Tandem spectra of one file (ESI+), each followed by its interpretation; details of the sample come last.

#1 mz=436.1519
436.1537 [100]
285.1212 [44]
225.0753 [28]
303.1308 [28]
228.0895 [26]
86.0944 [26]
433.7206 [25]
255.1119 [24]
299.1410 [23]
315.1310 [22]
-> Candidate ion formulas, none certain: C20H26N3O6S+, score 0.14. Retention time: 4.3 min.

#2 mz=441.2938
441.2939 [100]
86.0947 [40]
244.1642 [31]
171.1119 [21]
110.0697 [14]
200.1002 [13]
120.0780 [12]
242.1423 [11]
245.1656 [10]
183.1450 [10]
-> Small ions: 110.0697 C5H8N3+, 86.0947 C5H12N+. Possible markers: 110.0697 (histidine immonium), 86.0947 (leucine or isoleucine immonium). Retention time: 4.4 min.

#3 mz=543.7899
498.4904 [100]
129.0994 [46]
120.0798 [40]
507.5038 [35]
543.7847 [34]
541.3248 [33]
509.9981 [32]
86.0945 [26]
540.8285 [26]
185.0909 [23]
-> Small ions: 120.0798 C8H10N+, 86.0945 C5H12N+. Possible markers: 120.0798 (phenylalanine immonium), 86.0945 (leucine or isoleucine immonium). Retention time: 4.4 min.

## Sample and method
Sample origin: Mus musculus
Mass spectrometer: Bruker impact HD (Q-TOF)
Preparation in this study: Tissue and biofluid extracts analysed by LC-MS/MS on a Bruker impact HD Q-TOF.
Time: embryonic day 17.5
Data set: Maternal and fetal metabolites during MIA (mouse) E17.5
Tags: Microbiome, pregnancy, fetomaternal
Accession: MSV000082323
